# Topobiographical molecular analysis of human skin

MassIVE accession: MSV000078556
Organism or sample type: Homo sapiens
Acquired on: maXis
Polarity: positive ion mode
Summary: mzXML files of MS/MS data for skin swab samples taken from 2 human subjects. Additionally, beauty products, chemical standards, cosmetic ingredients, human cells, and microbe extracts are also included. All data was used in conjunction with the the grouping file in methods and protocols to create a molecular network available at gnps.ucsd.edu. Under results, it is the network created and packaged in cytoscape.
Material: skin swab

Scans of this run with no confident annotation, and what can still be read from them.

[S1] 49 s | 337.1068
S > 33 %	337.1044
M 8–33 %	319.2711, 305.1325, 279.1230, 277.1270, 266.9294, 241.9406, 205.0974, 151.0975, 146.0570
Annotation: Ion formula probably C18H18NaO5+. Another ion of the same compound would help confirm this.

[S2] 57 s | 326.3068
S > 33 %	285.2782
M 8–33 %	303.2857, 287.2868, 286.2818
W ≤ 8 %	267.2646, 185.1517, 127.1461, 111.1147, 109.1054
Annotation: Ion formula probably C20H40NO2+.
Peak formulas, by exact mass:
285.2782: C18H37O2+ (loss of C2H3N)
267.2646: C18H35O+ (loss of C2H5NO)
185.1517: C11H21O2+
127.1461: C9H19+
111.1147: C8H15+

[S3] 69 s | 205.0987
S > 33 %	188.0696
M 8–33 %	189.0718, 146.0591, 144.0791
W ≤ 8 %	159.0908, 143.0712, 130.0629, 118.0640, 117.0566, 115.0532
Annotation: Likely Tryptophan, NC(Cc1c[nH]c2ccccc12)C(=O)O (C11H12N2O2, [M+H]+). Class: Indoles and derivatives.
Structure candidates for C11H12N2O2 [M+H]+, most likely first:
Tryptophan, NC(Cc1c[nH]c2ccccc12)C(=O)O, p=83%
other, p=17%
Peak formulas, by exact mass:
188.0696: C11H10NO2+ (loss of NH3)
159.0908: C10H11N2+ tryptophan immonium
146.0591: C9H8NO+ (loss of C2H5NO)
144.0791: C10H10N+ (loss of CH3NO2)
130.0629: C9H8N+ indolylmethyl (quinolinium)
118.0640: C8H8N+ (loss of C3H5NO2)
115.0532: C9H7+ (loss of C2H6N2O2)

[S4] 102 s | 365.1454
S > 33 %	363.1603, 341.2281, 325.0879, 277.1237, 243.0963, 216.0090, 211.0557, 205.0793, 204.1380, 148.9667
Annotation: Ion formula probably C19H22N2NaO4+. Another ion of the same compound would help confirm this.

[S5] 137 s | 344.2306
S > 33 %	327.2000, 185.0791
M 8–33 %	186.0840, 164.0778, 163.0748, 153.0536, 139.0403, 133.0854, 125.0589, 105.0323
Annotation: [M+NH4]+ of C14H30O8; best candidate, uncertain: heptaethylene glycol, OCCOCCOCCOCCOCCOCCOCCO. A better scan would help confirm this.
Structure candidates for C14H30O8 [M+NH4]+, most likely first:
heptaethylene glycol, OCCOCCOCCOCCOCCOCCOCCO, p=63%
other, p=37%
Peak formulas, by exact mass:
327.2000: C14H31O8+ (loss of NH3)
185.0791: C9H13O4+
163.0748: C10H11O2+
153.0536: C8H9O3+
133.0854: C6H13O3+
125.0589: C7H9O2+
105.0323: C7H5O+

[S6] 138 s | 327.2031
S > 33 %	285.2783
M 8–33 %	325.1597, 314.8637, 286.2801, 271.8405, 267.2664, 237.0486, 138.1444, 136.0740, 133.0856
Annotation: Ion formula probably C14H31O8+. A better scan would help confirm this. Much of the strong signal is not assigned to this ion.

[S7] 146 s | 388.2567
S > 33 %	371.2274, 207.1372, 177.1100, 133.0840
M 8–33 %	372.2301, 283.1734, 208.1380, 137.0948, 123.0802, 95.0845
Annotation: Likely Octaethylene glycol, OCCOCCOCCOCCOCCOCCOCCOCCO (C16H34O9, [M+NH4]+). Class: Organooxygen compounds.
Structure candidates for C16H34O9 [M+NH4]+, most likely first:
Octaethylene glycol, OCCOCCOCCOCCOCCOCCOCCOCCO, p=77%
other, p=23%
Peak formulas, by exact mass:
371.2274: C16H35O9+ (loss of NH3)
283.1734: C12H27O7+
207.1372: C13H19O2+
177.1100: C8H17O4+
137.0948: C9H13O+
133.0840: C6H13O3+
123.0802: C8H11O+
95.0845: C7H11+

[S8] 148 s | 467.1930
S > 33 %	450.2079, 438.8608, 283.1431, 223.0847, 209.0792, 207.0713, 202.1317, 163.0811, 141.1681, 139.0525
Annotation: Ion formula probably C21H32NaO10+. Another ion of the same compound would help confirm this.

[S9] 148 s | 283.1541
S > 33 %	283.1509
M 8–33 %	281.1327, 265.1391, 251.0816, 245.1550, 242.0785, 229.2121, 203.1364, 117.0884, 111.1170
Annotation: Ion formula probably C15H23O5+. A better scan would help confirm this.

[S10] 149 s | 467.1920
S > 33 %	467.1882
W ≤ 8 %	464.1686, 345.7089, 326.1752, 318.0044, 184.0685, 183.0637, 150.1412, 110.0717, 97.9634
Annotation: Ion formula probably C21H32NaO10+. Another ion of the same compound would help confirm this.

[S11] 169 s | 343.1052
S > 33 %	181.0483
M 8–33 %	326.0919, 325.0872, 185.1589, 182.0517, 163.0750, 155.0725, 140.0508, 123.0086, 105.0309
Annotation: Ion formula probably C15H19O9+. A better scan would help confirm this.
Structure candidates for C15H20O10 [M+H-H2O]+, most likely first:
COc1cc(C(=O)OCC2OC(O)C(O)C(O)C2O)cc(OC)c1O, p=34%
Benzoic acid + 1O, 2MeO, O-Hex, COc1cc(C(=O)OC2OC(CO)C(O)C(O)C2O)cc(OC)c1O, p=6%
other, p=60%
Peak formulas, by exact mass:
325.0872: C15H17O8+ (loss of H2O)
181.0483: C9H9O4+
163.0750: C10H11O2+

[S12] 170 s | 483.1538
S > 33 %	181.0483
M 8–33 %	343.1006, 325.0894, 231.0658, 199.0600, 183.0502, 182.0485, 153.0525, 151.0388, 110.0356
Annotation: Ion formula probably C22H27O12+. Another ion of the same compound would help confirm this.
Peak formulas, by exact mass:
343.1006: C15H19O9+
325.0894: C15H17O8+
231.0658: C13H11O4+
199.0600: C9H11O5+
181.0483: C9H9O4+
153.0525: C8H9O3+
151.0388: C8H7O3+

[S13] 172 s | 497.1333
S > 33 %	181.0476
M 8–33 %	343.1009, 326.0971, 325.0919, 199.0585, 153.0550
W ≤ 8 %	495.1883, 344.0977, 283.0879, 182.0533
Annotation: Ion formula probably C22H25O13+. A better scan would help confirm this.
Peak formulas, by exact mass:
343.1009: C15H19O9+
325.0919: C15H17O8+
199.0585: C9H11O5+
181.0476: C9H9O4+
153.0550: C8H9O3+

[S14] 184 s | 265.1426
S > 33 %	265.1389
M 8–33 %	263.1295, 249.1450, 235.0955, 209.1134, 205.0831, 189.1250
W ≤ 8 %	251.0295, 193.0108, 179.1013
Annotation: Ion formula probably C15H21O4+. A better scan would help confirm this.

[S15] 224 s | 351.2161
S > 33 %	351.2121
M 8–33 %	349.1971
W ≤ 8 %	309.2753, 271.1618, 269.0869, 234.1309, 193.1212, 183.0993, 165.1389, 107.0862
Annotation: Ion formula probably C18H32NaO5+. Another ion of the same compound would help confirm this.

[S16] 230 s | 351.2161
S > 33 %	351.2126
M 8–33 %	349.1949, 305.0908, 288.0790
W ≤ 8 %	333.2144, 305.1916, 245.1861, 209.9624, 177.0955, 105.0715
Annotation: Ion formula probably C18H32NaO5+. Another ion of the same compound would help confirm this.

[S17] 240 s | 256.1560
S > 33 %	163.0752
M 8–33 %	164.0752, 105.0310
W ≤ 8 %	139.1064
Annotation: C13H22NO4+; most likely C13H18O4 as [M+NH4]+. No structure assigned. A better scan would help confirm this.
Peak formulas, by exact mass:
163.0752: C10H11O2+ (loss of C3H11NO2)

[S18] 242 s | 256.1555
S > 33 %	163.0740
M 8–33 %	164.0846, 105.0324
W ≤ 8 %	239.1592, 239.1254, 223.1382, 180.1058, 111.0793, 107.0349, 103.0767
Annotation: C13H22NO4+; most likely C13H18O4 as [M+NH4]+. No structure assigned. Class: Benzene and substituted derivatives. A better scan would help confirm this.
Peak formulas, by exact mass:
239.1254: C13H19O4+ (loss of NH3)
163.0740: C10H11O2+ (loss of C3H11NO2)
111.0793: C7H11O+
105.0324: C7H5O+
103.0767: C5H11O2+

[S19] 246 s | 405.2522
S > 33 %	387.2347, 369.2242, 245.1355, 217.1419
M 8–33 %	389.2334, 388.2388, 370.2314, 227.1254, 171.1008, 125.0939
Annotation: Ion formula probably C20H37O8+.
Peak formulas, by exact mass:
387.2347: C20H35O7+ (loss of H2O)
369.2242: C20H33O6+ (loss of 2 H2O)
245.1355: C12H21O5+
227.1254: C12H19O4+
217.1419: C11H21O4+
171.1008: C9H15O3+
125.0939: C8H13O+

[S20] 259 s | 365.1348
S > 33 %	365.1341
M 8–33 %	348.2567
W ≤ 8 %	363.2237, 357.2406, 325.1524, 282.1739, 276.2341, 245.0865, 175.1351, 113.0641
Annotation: Ion formula probably C20H22NaO5+. Another ion of the same compound would help confirm this.

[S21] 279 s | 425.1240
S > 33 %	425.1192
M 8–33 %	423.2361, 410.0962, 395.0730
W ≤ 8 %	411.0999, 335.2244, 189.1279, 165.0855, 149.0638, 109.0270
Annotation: Ion formula probably C21H22NaO8+.

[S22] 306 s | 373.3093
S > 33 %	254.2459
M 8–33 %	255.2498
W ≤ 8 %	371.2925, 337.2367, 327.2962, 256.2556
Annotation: Tentatively CCCCCCCCCCCCCC(=O)NCCN(CCO)CC(=O)O or a related isomer (C20H40N2O4, [M+H]+). Class: Carboxylic acids and derivatives.
Structure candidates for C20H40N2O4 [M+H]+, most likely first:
CCCCCCCCCCCCCC(=O)NCCN(CCO)CC(=O)O, p=67%
other, p=33%
Peak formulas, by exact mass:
327.2962: C19H39N2O2+ (loss of CH2O2)
254.2459: C16H32NO+

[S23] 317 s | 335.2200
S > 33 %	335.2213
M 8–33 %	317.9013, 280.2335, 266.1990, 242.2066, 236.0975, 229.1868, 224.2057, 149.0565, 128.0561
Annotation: Ion formula probably C20H31O4+. A better scan would help confirm this. Much of the strong signal is not assigned to this ion.

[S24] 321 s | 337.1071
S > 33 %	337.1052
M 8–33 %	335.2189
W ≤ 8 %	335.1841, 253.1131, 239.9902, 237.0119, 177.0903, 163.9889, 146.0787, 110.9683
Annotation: The ion is C18H18NaO5+. Another ion of the same compound would help confirm this.

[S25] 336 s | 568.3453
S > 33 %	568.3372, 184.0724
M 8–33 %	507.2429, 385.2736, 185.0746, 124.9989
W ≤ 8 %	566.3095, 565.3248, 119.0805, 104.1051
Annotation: Tentatively the lipid LPC 22:6 (C30H50NO7P, [M+H]+).
Peak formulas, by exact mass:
568.3372: precursor
184.0724: C5H15NO4P+
124.9989: C2H6O4P+
104.1051: C5H14NO+

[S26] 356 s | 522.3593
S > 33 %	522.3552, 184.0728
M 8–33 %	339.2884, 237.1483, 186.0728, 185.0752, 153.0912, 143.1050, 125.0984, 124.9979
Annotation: Ion formula probably C26H53NO7P+. Class: Glycerophospholipids.
Peak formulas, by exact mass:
522.3552: precursor
339.2884: C21H39O3+
237.1483: C14H21O3+
153.0912: C9H13O2+
143.1050: C8H15O2+
124.9979: C2H6O4P+

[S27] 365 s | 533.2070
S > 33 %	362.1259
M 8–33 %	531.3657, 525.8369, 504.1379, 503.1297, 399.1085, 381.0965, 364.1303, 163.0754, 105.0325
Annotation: Ion formula probably C26H26FN8O4+.
Structure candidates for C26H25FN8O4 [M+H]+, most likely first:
C#CCN(Cc1cc2c(=O)[nH]c(C)nc2cc1C)c1ccc(C(=O)NC(CCc2nn[nH]n2)C(=O)O)c(F)c1, p=47%
other, p=53%

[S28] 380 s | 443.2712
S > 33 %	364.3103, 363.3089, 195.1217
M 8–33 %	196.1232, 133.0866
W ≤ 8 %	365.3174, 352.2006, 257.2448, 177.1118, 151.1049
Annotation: Tentatively CCCCCCCCCCCCOCCOCCOCCOCCOS(=O)(=O)O or a related isomer (C20H42O8S, [M+H]+).
Structure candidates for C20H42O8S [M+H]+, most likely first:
CCCCCCCCCCCCOCCOCCOCCOCCOS(=O)(=O)O, p=56%
other, p=44%
Peak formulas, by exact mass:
363.3089: C20H43O5+ (loss of SO3)
257.2448: C16H33O2+
195.1217: C8H19O5+
177.1118: C8H17O4+
133.0866: C6H13O3+

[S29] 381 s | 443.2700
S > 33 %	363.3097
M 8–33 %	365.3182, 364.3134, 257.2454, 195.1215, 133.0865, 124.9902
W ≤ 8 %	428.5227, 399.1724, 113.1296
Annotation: Tentatively CCCCCCCCCCCCOCCOCCOCCOCCOS(=O)(=O)O or a related isomer (C20H42O8S, [M+H]+).
Structure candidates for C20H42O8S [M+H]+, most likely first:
CCCCCCCCCCCCOCCOCCOCCOCCOS(=O)(=O)O, p=54%
other, p=46%
Peak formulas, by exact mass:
363.3097: C20H43O5+ (loss of SO3)
257.2454: C16H33O2+
195.1215: C8H19O5+
133.0865: C6H13O3+
124.9902: C2H5O4S+

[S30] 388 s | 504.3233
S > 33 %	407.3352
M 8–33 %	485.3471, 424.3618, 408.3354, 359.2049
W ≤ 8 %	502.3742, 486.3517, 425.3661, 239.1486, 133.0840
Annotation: Tentatively C12-alkyl-5-ethoxy-sulfate, CCCCCCCCCCCCOCCOCCOCCOCCOCCOS(=O)(=O)O or a related isomer (C22H46O9S, [M+NH4]+). A better scan would help confirm this.
Structure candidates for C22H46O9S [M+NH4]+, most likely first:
C12-alkyl-5-ethoxy-sulfate, CCCCCCCCCCCCOCCOCCOCCOCCOCCOS(=O)(=O)O, p=53%
other, p=47%
Peak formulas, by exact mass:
407.3352: C22H47O6+ (loss of H3NO3S)
239.1486: C10H23O6+
133.0840: C6H13O3+

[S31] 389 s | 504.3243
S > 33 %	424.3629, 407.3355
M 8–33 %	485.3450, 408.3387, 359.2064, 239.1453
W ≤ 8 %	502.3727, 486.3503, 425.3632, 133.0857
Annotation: Ion formula probably C22H50NO9S+. A better scan would help confirm this.
Structure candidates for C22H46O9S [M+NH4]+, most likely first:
C12-alkyl-5-ethoxy-sulfate, CCCCCCCCCCCCOCCOCCOCCOCCOCCOS(=O)(=O)O, p=38%
other, p=62%
Peak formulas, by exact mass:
407.3355: C22H47O6+ (loss of H3NO3S)
133.0857: C6H13O3+

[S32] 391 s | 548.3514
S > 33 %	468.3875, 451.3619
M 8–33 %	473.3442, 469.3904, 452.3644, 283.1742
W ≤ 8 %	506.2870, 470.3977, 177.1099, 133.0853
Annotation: Ion formula probably C24H54NO10S+. A better scan would help confirm this.

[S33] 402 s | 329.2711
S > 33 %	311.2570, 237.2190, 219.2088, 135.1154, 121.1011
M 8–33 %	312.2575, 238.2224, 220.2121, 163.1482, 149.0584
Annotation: Likely the lipid MG 16:1 (C19H36O4, [M+H]+).
Peak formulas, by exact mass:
311.2570: C19H35O3+ (loss of H2O)
237.2190: C16H29O+ (loss of C3H8O3)
219.2088: C16H27+
163.1482: C12H19+
135.1154: C10H15+
121.1011: C9H13+

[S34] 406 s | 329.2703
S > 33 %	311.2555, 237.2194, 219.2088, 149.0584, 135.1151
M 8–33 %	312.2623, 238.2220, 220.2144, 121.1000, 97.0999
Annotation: Likely the lipid MG 16:1 (C19H36O4, [M+H]+).
Peak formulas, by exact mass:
311.2555: C19H35O3+ (loss of H2O)
237.2194: C16H29O+ (loss of C3H8O3)
219.2088: C16H27+
135.1151: C10H15+
121.1000: C9H13+
97.0999: C7H13+
